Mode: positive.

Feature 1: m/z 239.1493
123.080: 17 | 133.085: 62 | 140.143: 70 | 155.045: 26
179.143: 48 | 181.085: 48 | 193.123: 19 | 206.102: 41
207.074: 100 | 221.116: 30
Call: Low-mass fragments fit 140.143 C9H18N+. RT 239 s.

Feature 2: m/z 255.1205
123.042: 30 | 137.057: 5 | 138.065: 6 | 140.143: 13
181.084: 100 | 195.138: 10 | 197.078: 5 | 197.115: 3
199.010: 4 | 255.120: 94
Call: Tentative composition C11H20NaO5+. RT 245 s.
Peak assignments: 123.042 C5H8NaO2+ | 137.057 C6H10NaO2+ | 181.084 C8H14NaO3+ | 197.078 C8H14NaO4+ | 255.120 C11H20NaO5+ precursor

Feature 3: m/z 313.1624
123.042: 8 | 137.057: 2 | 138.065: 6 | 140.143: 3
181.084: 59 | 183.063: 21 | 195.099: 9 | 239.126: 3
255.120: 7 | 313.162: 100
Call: Ion C14H26NaO6+, likely [M+Na]+ of C14H26O6; structure open. RT 246 s.
Peak assignments: 123.042 C5H8NaO2+ | 181.084 C8H14NaO3+ | 183.063 C7H12NaO4+ | 195.099 C9H16NaO3+ | 239.126 C11H20NaO4+ | 255.120 C11H20NaO5+ | 313.162 C14H26NaO6+ precursor

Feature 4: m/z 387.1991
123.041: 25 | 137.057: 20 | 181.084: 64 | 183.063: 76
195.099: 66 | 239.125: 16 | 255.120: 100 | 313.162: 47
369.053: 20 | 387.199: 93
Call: Ion C17H32NaO8+, likely [M+Na]+ of C17H32O8; structure open. RT 249 s.
Peak assignments: 123.041 C5H8NaO2+ | 137.057 C6H10NaO2+ | 181.084 C8H14NaO3+ | 183.063 C7H12NaO4+ | 195.099 C9H16NaO3+ | 239.125 C11H20NaO4+ | 255.120 C11H20NaO5+ | 313.162 C14H26NaO6+ | 387.199 C17H32NaO8+ precursor

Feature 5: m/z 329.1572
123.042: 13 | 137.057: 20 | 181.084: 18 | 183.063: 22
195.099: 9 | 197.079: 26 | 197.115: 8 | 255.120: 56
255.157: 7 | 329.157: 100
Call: Tentative formulas, best first: C14H26NaO7+ 0.17. Mass differences fit C2H2O3 to 255.157, C5H8O4 to 197.115. RT 260 s.

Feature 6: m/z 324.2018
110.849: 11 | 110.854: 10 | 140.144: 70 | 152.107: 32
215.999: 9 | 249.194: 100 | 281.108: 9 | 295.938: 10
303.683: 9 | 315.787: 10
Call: Tentative formulas, best first: C14H30NO7+ 0.36. Low-mass fragments fit 140.144 C9H18N+. RT 263 s.

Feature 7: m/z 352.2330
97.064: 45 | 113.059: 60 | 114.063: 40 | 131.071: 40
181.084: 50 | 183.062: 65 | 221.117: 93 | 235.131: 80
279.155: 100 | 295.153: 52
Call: The ion is C16H34NO7+. This scan alone may not settle the call. Much of the strong signal is not assigned to this ion. RT 264 s.

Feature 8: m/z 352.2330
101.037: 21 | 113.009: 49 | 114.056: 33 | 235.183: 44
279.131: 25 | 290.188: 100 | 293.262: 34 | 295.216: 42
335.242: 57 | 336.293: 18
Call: The ion is C16H34NO7+. This scan alone may not settle the call. Much of the strong signal is not assigned to this ion. RT 266 s.

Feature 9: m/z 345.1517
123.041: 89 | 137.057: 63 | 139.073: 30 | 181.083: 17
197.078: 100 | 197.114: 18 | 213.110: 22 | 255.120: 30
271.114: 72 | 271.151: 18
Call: Ion C14H26NaO8+, likely [M+Na]+ of C14H26O8; structure open. RT 267 s.
Peak assignments: 123.041 C5H8NaO2+ | 137.057 C6H10NaO2+ | 139.073 C6H12NaO2+ | 181.083 C8H14NaO3+ | 197.078 C8H14NaO4+ | 197.114 C9H18NaO3+ | 213.110 C9H18NaO4+ | 255.120 C11H20NaO5+ | 271.114 C11H20NaO6+ | 271.151 C12H24NaO5+

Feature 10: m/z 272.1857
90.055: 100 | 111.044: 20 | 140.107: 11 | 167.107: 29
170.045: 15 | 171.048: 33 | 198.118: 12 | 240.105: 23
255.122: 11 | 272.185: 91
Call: Tentative composition C14H26NO4+. Another ion of the same compound would help confirm this. RT 271 s.
Peak assignments: 111.044 C6H7O2+ | 167.107 C10H15O2+ | 272.185 C14H26NO4+ precursor

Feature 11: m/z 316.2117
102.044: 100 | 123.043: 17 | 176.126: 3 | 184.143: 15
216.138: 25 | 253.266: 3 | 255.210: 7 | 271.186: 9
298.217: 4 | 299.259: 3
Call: The ion is C16H30NO5+. This scan alone may not settle the call. Much of the strong signal is not assigned to this ion. RT 289 s.

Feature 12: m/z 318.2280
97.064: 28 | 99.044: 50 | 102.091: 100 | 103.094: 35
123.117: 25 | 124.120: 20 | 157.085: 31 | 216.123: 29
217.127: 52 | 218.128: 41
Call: Tentative composition C16H32NO5+. The call may need more than this one scan. RT 299 s.
Peak assignments: 97.064 C6H9O+ | 99.044 C5H7O2+ | 102.091 C5H12NO+ | 123.117 C9H15+ | 157.085 C8H13O3+ | 216.123 C10H18NO4+

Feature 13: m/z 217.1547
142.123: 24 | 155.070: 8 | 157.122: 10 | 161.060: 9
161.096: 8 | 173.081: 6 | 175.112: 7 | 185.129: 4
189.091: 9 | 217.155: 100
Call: Tentative composition C10H21N2O3+. RT 303 s.
Peak assignments: 142.123 C8H16NO+ | 157.122 C9H17O2+ | 185.129 C9H17N2O2+ | 217.155 C10H21N2O3+ precursor

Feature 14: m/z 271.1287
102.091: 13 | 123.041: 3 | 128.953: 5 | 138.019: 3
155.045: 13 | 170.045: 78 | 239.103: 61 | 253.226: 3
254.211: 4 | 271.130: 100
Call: Tentative composition C12H19N2O5+. RT 308 s.
Peak assignments: 102.091 C5H12NO+ | 138.019 C6H4NO3+ | 155.045 C6H7N2O3+ | 170.045 C7H8NO4+ | 239.103 C11H15N2O4+ | 271.130 C12H19N2O5+ precursor

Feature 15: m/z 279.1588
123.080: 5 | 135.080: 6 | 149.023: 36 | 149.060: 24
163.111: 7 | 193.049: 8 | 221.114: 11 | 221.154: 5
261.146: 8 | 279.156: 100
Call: Ion C16H23O4+, likely [M+H]+ of C16H22O4; structure open. RT 314 s.
Peak assignments: 123.080 C8H11O+ | 135.080 C9H11O+ | 149.023 C8H5O3+ | 149.060 C9H9O2+ | 163.111 C11H15O+ | 193.049 C10H9O4+ | 221.154 C14H21O2+ | 279.156 C16H23O4+ precursor

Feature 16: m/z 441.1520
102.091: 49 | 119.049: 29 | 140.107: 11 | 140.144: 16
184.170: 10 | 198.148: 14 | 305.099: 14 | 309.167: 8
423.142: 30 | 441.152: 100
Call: Tentative composition C22H26NaO8+. RT 320 s.

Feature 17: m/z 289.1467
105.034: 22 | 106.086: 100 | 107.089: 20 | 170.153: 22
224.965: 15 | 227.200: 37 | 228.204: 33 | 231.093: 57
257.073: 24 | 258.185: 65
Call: Low-mass fragments fit 106.086 C4H12NO2+. RT 323 s.

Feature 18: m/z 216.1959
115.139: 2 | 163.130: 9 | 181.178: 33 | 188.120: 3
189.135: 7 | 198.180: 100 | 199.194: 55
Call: Tentative composition C12H26NO2+. Much of the strong signal is not assigned to this ion. RT 344 s.

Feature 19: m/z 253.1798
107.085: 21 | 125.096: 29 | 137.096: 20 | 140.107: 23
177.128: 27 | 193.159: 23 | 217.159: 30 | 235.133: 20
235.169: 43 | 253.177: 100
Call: Mass differences fit H2O to 235.169, 2 H2O to 217.159, C2H4O2 to 193.159. Low-mass fragments fit 125.096 C8H13O+, 107.085 C8H11+. RT 348 s.

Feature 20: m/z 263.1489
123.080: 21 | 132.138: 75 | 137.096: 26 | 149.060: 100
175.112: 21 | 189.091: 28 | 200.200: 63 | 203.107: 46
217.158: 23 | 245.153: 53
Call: Tentative composition C12H23O6+. RT 356 s.

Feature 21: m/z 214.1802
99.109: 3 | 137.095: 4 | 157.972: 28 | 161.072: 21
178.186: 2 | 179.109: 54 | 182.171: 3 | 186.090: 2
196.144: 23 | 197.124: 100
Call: The ion is C12H24NO2+. This scan alone may not settle the call. Much of the strong signal is not assigned to this ion. RT 358 s.

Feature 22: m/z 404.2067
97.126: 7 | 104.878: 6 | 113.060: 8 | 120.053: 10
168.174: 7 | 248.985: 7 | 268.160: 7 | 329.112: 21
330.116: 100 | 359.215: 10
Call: Tentative composition C22H30NO6+. This scan alone may not settle the call. RT 383 s.

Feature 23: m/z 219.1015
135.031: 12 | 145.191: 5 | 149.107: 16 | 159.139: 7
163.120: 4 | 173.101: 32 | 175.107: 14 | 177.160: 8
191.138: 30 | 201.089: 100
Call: The ion is C13H15O3+. This scan alone may not settle the call. RT 391 s.

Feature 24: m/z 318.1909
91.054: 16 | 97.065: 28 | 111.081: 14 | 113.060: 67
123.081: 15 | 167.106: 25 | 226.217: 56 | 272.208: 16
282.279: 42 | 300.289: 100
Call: Tentative composition C15H28NO6+. The call may need more than this one scan. RT 398 s.
Peak assignments: 91.054 C7H7+ | 97.065 C6H9O+ | 111.081 C7H11O+ | 113.060 C6H9O2+ | 123.081 C8H11O+ | 167.106 C10H15O2+

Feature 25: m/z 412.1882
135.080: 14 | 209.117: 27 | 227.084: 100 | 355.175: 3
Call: Likely CC(C)(c1ccc(OCC(O)CO)cc1)c1ccc(OCC(O)CCl)cc1 (C21H27ClO5, [M+NH4]+). Class: Benzene and substituted derivatives. RT 405 s.
Peak assignments: 135.080 C9H11O+ | 209.117 C12H17O3+ from *C(C)(C)c1ccc(OCC(O)CO)cc1 | 227.084 C12H16ClO2+ from *C(C)(C)c1ccc(OCC(O)CCl)cc1
Candidates for C21H27ClO5 [M+NH4]+, with the chance of each: CC(C)(c1ccc(OCC(O)CO)cc1)c1ccc(OCC(O)CCl)cc1: 0.80 | other: 0.20

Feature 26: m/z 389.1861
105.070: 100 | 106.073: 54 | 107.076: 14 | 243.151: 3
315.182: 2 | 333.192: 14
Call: Tentative formulas, best first: C24H25N2O3+ 0.56. The first would be C24H24N2O3 as [M+H]+. Low-mass fragments fit 105.070 C8H9+. RT 417 s.

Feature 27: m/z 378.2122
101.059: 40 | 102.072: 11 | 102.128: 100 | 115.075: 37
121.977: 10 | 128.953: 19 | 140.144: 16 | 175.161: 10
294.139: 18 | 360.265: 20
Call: Tentative formulas, best first: C17H32NO8+ 0.47. Low-mass fragments fit 115.075 C6H11O2+, 102.128 C6H16N+. RT 426 s.

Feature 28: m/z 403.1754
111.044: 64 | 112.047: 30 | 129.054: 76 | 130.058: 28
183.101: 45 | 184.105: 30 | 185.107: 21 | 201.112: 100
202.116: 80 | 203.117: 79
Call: Tentative composition C22H27O7+. This scan alone may not settle the call. RT 427 s.
Peak assignments: 111.044 C6H7O2+ | 129.054 C6H9O3+ | 183.101 C10H15O3+ | 201.112 C10H17O4+

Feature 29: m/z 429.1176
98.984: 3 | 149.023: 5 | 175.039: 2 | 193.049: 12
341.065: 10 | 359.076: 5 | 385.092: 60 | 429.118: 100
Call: Ion C22H21O9+, likely [M+H]+ of C22H20O9; structure open. RT 429 s.
Peak assignments: 149.023 C8H5O3+ | 193.049 C10H9O4+ | 341.065 C18H13O7+ | 359.076 C18H15O8+ | 385.092 C20H17O8+ | 429.118 C22H21O9+ precursor
Candidates for C22H20O9 [M+H]+, with the chance of each: O=C1OCCOCCOC(=O)c2cccc(c2)C(=O)OCCOC(=O)c2cccc1c2: 0.27 | O=C1OCCOCCOC(=O)c2ccc(cc2)C(=O)OCCOC(=O)c2ccc1cc2: 0.27 | other: 0.46

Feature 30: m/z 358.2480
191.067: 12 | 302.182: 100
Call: The ion is C21H32N3O2+. This scan alone may not settle the call. Much of the strong signal is not assigned to this ion. RT 471 s.

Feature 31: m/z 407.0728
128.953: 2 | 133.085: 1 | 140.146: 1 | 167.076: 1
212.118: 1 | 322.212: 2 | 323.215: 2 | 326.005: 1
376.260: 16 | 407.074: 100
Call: Tentative composition C20H16NaO8+. Another ion of the same compound would help confirm this. RT 498 s.

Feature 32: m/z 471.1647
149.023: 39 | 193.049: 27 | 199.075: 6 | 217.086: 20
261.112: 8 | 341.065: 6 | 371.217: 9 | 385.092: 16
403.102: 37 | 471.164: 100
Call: Tentative composition C25H27O9+. RT 526 s.
Peak assignments: 149.023 C8H5O3+ | 193.049 C10H9O4+ | 199.075 C13H11O2+ | 217.086 C13H13O3+ | 261.112 C15H17O4+ | 341.065 C18H13O7+ | 385.092 C20H17O8+ | 403.102 C20H19O9+ | 471.164 C25H27O9+ precursor
Candidates for C25H26O9 [M+H]+, with the chance of each: O=C1OCCCCCOC(=O)c2ccc(cc2)C(=O)OCCOCCOC(=O)c2ccc1cc2 (in silico): 0.09 | CC1(C)COC(=O)c2ccc(cc2)C(=O)OCCOCCOC(=O)c2ccc(cc2)C(=O)OC1 (in silico): 0.03 | other: 0.88

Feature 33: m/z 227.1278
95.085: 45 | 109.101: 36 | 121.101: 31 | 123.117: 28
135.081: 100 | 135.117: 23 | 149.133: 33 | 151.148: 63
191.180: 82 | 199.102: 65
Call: Tentative composition C12H19O4+. RT 533 s.
Peak assignments: 95.085 C7H11+ | 109.101 C8H13+ | 121.101 C9H13+ | 123.117 C9H15+ | 135.081 C9H11O+ | 135.117 C10H15+ | 149.133 C11H17+

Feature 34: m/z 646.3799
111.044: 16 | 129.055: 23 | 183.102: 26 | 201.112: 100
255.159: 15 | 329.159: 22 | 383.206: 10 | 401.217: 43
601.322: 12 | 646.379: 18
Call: Tentative composition C32H56NO12+. RT 541 s.
Peak assignments: 111.044 C6H7O2+ | 129.055 C6H9O3+ | 183.102 C10H15O3+ | 201.112 C10H17O4+ | 255.159 C14H23O4+ | 329.159 C16H25O7+ | 383.206 C20H31O7+ | 401.217 C20H33O8+ | 601.322 C30H49O12+ | 646.379 C32H56NO12+ precursor
Candidates for C32H52O12 [M+NH4]+, with the chance of each: O=C1CCCCCCC(=O)OCCCCOC(=O)CCCCC(=O)OCCCCOC(=O)CCCCC(=O)OCCCCO1 (in silico): 0.10 | other: 0.90

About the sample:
Sample origin: Homo sapiens
Instrument: LTQ Orbitrap Velos
Study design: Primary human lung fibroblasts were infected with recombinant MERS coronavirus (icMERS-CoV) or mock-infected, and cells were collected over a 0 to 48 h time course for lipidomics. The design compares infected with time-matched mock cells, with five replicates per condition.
Run details: method: lipidomics LC-MS/MS, positive mode, HSS T3, LTQ Orbitrap Velos; treatment: mock infection (no virus); material: primary lung fibroblasts; time: 48 h
Data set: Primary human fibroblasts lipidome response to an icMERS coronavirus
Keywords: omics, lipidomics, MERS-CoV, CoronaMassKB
